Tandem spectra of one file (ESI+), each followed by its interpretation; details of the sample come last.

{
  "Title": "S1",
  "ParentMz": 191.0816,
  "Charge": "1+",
  "msms": [[105.9632,0.284],[116.9664,0.146],[134.0598,0.095,"C8H8NO+ loss of C2H3NO"],[139.9823,0.135],[146.0598,0.163,"C9H8NO+ loss of CH3NO"],[162.0550,1.000,"C9H8NO2+ loss of CH3N"],[167.9773,0.186],[173.0707,0.209,"C10H9N2O+ loss of H2O"],[174.0550,0.274,"C10H8NO2+ loss of NH3"],[191.0815,0.187,"C10H11N2O2+ precursor"]]
}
Tentative composition C10H11N2O2+. This ion alone may not settle the call. Eluted at 151 s.

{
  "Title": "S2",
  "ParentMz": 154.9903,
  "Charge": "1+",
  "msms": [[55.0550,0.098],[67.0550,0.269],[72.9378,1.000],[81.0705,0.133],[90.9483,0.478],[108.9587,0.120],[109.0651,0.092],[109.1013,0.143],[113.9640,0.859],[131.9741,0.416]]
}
Reads as iron adduct ion (FeC4H7N2O+). Eluted at 157 s.

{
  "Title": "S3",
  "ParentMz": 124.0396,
  "msms": [[61.9677,0.026],[96.0448,0.153,"C5H6NO+ loss of CO"],[112.0396,0.261],[124.0394,1.000,"C6H6NO2+ precursor"]]
}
Tentative composition C6H6NO2+. A better scan would help confirm this. Eluted at 156 s.
Chance of each structure for C6H5NO2 [M+H]+: 7% 5-hydroxypyridine-2-carbaldehyde, O=Cc1ccc(O)cn1; 3% 3-hydroxypyridine-2-carbaldehyde, O=Cc1ncccc1O; 3% 4-oxo-1H-pyridine-2-carbaldehyde, O=Cc1cc(=O)cc[nH]1; 3% [1,3]dioxolo[4,5-b]pyridine, c1cnc2c(c1)OCO2; 84% not listed

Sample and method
Organism or sample type: Mus musculus
Acquired on: Q Exactive
Preparation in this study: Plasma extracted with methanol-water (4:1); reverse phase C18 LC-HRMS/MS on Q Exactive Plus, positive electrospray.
Material: blood plasma
Strain: C57Bl/6j
Extract: methanol-water (4:1)
Treatment: prebiotic
Health: healthy
Method: C18 positive, Q Exactive Plus
Data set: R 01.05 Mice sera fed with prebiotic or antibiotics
